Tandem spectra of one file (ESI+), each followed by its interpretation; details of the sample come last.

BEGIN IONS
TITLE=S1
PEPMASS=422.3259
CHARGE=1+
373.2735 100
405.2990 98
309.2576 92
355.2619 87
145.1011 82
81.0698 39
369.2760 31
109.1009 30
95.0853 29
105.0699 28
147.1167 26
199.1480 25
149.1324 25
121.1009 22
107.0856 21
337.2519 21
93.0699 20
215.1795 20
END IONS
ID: [M+NH4]+ of C25H40O4; probably methyl (3alpha)-3-hydroxy-12-oxocholan-24-oate, COC(=O)CCC(C)C1CCC2C3CCC4CC(O)CCC4(C)C3CC(=O)C12C or a near isomer. Confidence 0.89. RT 7.4 min.
Ranked candidates for C25H40O4 [M+NH4]+: methyl (3alpha)-3-hydroxy-12-oxocholan-24-oate, COC(=O)CCC(C)C1CCC2C3CCC4CC(O)CCC4(C)C3CC(=O)C12C: 35% | COC1CCC2(C)C(CCC3C2CC(=O)C2(C)C(C(C)CCC(=O)O)CCC32)C1: 9% | COC(=O)CCC(C)C1CCC2C3CCC4CCCCC4(C)C3C(O)C(=O)C12C: 3% | not listed: 53%
Peak formulas, by exact mass: 405.2990 C25H41O4+ | 373.2735 C24H37O3+ | 355.2619 C24H35O2+ | 337.2519 C24H33O+ | 309.2576 C23H33+ | 215.1795 C16H23+ | 199.1480 C15H19+ | 149.1324 C11H17+ | 147.1167 C11H15+ | 145.1011 C11H13+ | 121.1009 C9H13+ | 109.1009 C8H13+ | 107.0856 C8H11+ | 105.0699 C8H9+ | 95.0853 C7H11+ | 93.0699 C7H9+ | 81.0698 C6H9+

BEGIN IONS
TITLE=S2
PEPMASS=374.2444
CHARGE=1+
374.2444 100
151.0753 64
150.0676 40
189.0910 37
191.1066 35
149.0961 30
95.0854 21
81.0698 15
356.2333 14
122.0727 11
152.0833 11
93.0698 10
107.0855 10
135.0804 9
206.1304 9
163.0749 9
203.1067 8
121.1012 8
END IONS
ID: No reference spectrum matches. Tentative formulas, best first: C21H32N3O3+ 0.76. If right, neutral C21H31N3O3, [M+H]+. Assuming C21H32N3O3+: peaks explained: 356.2333 C21H30N3O2+, 203.1067 C13H15O2+, 191.1066 C12H15O2+, 189.0910 C12H13O2+, 163.0749 C10H11O2+, 151.0753 C9H11O2+, 149.0961 C10H13O+, 135.0804 C9H11O+, 121.1012 C9H13+, 107.0855 C8H11+, 95.0854 C7H11+, 93.0698 C7H9+, 81.0698 C6H9+. Mass differences fit H2O to 356.2333. RT 7.4 min.

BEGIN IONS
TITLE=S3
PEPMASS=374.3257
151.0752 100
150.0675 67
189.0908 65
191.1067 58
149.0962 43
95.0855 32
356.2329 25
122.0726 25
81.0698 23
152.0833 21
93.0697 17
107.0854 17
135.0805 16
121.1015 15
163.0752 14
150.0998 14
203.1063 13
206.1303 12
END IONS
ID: Tentative composition C21H44NO4+. Likely class: Carboxylic acids and derivatives. This scan alone may not settle the call. Confidence 0.88. RT 7.4 min.
Peak formulas, by exact mass: 152.0833 C9H12O2+• | 151.0752 C9H11O2+ | 149.0962 C10H13O+ | 135.0805 C9H11O+ | 122.0726 C8H10O+• | 121.1015 C9H13+ | 107.0854 C8H11+ | 95.0855 C7H11+ | 93.0697 C7H9+ | 81.0698 C6H9+

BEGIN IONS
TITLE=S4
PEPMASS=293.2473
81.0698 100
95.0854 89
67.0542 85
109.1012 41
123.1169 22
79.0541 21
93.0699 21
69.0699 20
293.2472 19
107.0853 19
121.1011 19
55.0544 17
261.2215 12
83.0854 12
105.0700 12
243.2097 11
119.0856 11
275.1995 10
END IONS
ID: Tentatively the lipid FA 18:3 methyl ester (C19H32O2, [M+H]+). Confidence 0.58. RT 7.4 min.
Peak formulas, by exact mass: 293.2472 C19H33O2+ precursor | 261.2215 C18H29O+ | 243.2097 C18H27+ | 123.1169 C9H15+ | 121.1011 C9H13+ | 119.0856 C9H11+ | 109.1012 C8H13+ | 107.0853 C8H11+ | 105.0700 C8H9+ | 95.0854 C7H11+ | 93.0699 C7H9+ | 83.0854 C6H11+ | 81.0698 C6H9+ | 79.0541 C6H7+ | 69.0699 C5H9+ | 67.0542 C5H7+ | 55.0544 C4H7+

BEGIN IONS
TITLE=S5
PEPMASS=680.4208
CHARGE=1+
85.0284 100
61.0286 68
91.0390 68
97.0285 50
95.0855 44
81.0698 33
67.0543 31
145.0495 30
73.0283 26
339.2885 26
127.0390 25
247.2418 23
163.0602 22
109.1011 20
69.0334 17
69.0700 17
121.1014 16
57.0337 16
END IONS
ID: Tentative composition C33H62NO13+. RT 7.5 min.
Peak formulas, by exact mass: 339.2885 C21H39O3+ | 247.2418 C18H31+ | 163.0602 C6H11O5+ | 145.0495 C6H9O4+ | 127.0390 C6H7O3+ | 121.1014 C9H13+ | 109.1011 C8H13+ | 97.0285 C5H5O2+ | 95.0855 C7H11+ | 91.0390 C3H7O3+ | 85.0284 C4H5O2+ | 81.0698 C6H9+ | 73.0283 C3H5O2+ | 69.0700 C5H9+ | 69.0334 C4H5O+ | 67.0543 C5H7+ | 61.0286 C2H5O2+ | 57.0337 C3H5O+

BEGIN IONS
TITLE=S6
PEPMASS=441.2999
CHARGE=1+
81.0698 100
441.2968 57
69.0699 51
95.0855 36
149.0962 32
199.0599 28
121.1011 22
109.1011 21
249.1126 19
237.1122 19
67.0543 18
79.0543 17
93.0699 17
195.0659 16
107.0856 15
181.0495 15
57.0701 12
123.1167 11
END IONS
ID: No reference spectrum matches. Tentative formulas, best first: C28H41O4+ 0.87. Assuming C28H41O4+: assigned ions: 249.1126 C14H17O4+, 237.1122 C13H17O4+, 195.0659 C10H11O4+, 181.0495 C9H9O4+, 149.0962 C10H13O+, 123.1167 C9H15+, 121.1011 C9H13+, 109.1011 C8H13+, 107.0856 C8H11+, 95.0855 C7H11+, 93.0699 C7H9+, 81.0698 C6H9+, 79.0543 C6H7+, 69.0699 C5H9+, 67.0543 C5H7+, 57.0701 C4H9+. RT 7.5 min.

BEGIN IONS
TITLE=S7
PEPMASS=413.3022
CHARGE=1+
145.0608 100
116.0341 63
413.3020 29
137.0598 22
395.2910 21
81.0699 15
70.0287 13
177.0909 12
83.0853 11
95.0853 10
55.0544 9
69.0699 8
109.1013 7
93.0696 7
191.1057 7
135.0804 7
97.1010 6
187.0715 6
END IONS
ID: Tentative composition C22H41N2O5+. This scan alone may not settle the call. Confidence 0.90. RT 7.5 min.
Peak formulas, by exact mass: 413.3020 C22H41N2O5+ precursor | 395.2910 C22H39N2O4+ | 191.1057 C12H15O2+ | 187.0715 C7H11N2O4+ | 177.0909 C11H13O2+ | 145.0608 C5H9N2O3+ | 137.0598 C8H9O2+ | 135.0804 C9H11O+ | 116.0341 C4H6NO3+ | 109.1013 C8H13+ | 97.1010 C7H13+ | 95.0853 C7H11+ | 93.0696 C7H9+ | 83.0853 C6H11+ | 81.0699 C6H9+ | 70.0287 C3H4NO+ | 69.0699 C5H9+ | 55.0544 C4H7+

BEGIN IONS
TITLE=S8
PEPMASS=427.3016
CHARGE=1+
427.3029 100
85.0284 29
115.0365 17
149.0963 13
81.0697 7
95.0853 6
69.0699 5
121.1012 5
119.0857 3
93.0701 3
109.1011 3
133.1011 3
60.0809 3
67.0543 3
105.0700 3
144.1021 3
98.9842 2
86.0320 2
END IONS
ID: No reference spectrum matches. No confident formula. Low-mass fragments fit 149.0963 C10H13O+, 144.1021 C7H14NO2+, 133.1011 C10H13+, 121.1012 C9H13+, 119.0857 C9H11+, 109.1011 C8H13+, 105.0700 C8H9+, 95.0853 C7H11+, 93.0701 C7H9+, 85.0284 C4H5O2+, 81.0697 C6H9+, 69.0699 C5H9+, 67.0543 C5H7+, 60.0809 C3H10N+. RT 7.6 min.

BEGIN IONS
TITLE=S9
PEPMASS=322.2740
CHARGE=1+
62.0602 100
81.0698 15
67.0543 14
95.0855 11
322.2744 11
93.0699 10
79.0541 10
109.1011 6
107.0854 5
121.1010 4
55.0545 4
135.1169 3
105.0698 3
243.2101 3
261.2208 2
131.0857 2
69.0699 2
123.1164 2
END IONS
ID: Tentatively the lipid NAE 18:3 (C20H35NO2, [M+H]+). Confidence 0.98. RT 7.6 min.
Peak formulas, by exact mass: 322.2744 C20H36NO2+ precursor | 121.1010 C9H13+ | 109.1011 C8H13+ | 107.0854 C8H11+ | 95.0855 C7H11+ | 93.0699 C7H9+ | 81.0698 C6H9+ | 79.0541 C6H7+ | 67.0543 C5H7+ | 62.0602 C2H8NO+

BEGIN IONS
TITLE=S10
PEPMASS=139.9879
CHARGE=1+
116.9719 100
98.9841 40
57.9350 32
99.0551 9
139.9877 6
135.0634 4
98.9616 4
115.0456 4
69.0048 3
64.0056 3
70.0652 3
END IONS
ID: Likely inorganic or metal-containing ion. Confidence 0.80. RT 7.6 min.

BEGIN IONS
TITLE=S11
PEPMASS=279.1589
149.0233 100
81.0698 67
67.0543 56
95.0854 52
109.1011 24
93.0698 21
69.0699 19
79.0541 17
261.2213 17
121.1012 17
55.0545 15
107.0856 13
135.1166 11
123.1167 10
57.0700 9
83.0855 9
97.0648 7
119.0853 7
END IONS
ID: [M+H]+ of C16H22O4; a weak lead is Dibutyl phthalate, CCCCOC(=O)c1ccccc1C(=O)OCCCC or something close to it. Confidence 0.65. RT 7.7 min.
Ranked candidates for C16H22O4 [M+H]+: Dibutyl phthalate, CCCCOC(=O)c1ccccc1C(=O)OCCCC: 65% | Diisobutyl phthalate, CC(C)COC(=O)c1ccccc1C(=O)OCC(C)C: 6% | not listed: 29%
Peak formulas, by exact mass: 149.0233 C8H5O3+ | 135.1166 C10H15+ | 123.1167 C9H15+ | 121.1012 C9H13+ | 119.0853 C9H11+ | 109.1011 C8H13+ | 107.0856 C8H11+ | 97.0648 C6H9O+ | 95.0854 C7H11+ | 93.0698 C7H9+ | 83.0855 C6H11+ | 81.0698 C6H9+ | 79.0541 C6H7+ | 69.0699 C5H9+ | 67.0543 C5H7+ | 57.0700 C4H9+ | 55.0545 C4H7+

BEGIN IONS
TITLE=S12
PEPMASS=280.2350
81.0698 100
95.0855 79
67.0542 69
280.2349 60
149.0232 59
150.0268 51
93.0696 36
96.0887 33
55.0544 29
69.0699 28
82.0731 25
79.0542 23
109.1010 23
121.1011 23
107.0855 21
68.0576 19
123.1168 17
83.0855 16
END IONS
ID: Composition C18H31O2+; not identified further. What was isolated is the M+1 isotope of that ion. Confidence 0.98. RT 7.7 min.

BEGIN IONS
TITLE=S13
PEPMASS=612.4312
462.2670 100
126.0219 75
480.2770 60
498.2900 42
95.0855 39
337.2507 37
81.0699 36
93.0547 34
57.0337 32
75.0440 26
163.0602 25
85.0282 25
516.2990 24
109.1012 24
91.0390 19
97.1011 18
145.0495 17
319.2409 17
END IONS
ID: Composition C30H62NO11+; not identified further. This scan alone may not settle the call. Confidence 0.91. RT 7.7 min.
Peak formulas, by exact mass: 498.2900 C22H44NO11+ | 319.2409 C24H31+ | 163.0602 C6H11O5+ | 145.0495 C6H9O4+ | 109.1012 C8H13+ | 97.1011 C7H13+ | 95.0855 C7H11+ | 93.0547 C3H9O3+ | 91.0390 C3H7O3+ | 85.0282 C4H5O2+ | 81.0699 C6H9+ | 75.0440 C3H7O2+ | 57.0337 C3H5O+

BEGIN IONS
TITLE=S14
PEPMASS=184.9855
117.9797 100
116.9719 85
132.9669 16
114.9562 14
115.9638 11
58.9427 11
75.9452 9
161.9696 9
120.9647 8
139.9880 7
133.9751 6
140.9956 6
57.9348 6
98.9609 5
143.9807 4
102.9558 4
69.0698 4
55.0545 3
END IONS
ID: Likely inorganic or metal-containing ion. Confidence 0.80. RT 7.7 min.

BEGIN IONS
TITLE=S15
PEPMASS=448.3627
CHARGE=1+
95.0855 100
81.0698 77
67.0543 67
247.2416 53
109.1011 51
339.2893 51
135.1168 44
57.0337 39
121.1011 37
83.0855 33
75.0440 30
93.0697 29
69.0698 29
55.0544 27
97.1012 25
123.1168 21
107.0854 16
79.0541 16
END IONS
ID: [M+NH4]+ of C24H46O6; a weak lead is Diglyceryl monooleate, CCCCCCCCC=CCCCCCCCC(=O)OCC(O)COCC(O)CO or something close to it. Likely class: Glycerolipids. Confidence 0.51. RT 7.8 min.
Ranked candidates for C24H46O6 [M+NH4]+: Diglyceryl monooleate, CCCCCCCCC=CCCCCCCCC(=O)OCC(O)COCC(O)CO: 28% | [2-(2,3-dihydroxypropoxy)-3-hydroxypropyl] octadec-9-enoate, CCCCCCCCC=CCCCCCCCC(=O)OCC(CO)OCC(O)CO: 9% | CCCCCCCCC=CCCCCCCCC(=O)OC(CO)COCC(O)CO: 6% | not listed: 57%
Peak formulas, by exact mass: 339.2893 C21H39O3+ | 135.1168 C10H15+ | 123.1168 C9H15+ | 121.1011 C9H13+ | 109.1011 C8H13+ | 107.0854 C8H11+ | 97.1012 C7H13+ | 95.0855 C7H11+ | 93.0697 C7H9+ | 83.0855 C6H11+ | 81.0698 C6H9+ | 79.0541 C6H7+ | 75.0440 C3H7O2+ | 69.0698 C5H9+ | 67.0543 C5H7+ | 57.0337 C3H5O+ | 55.0544 C4H7+

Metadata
Source: Mus musculus
Mass spectrometer: Q Exactive
Study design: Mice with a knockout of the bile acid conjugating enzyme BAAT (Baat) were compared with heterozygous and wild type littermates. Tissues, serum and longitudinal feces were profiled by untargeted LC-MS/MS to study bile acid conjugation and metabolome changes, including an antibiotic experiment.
Material: feces
Extract: 70% methanol
Genotype: heterozygous Baat knockout
Study: BAAT knockout mouse metabolome
Accession: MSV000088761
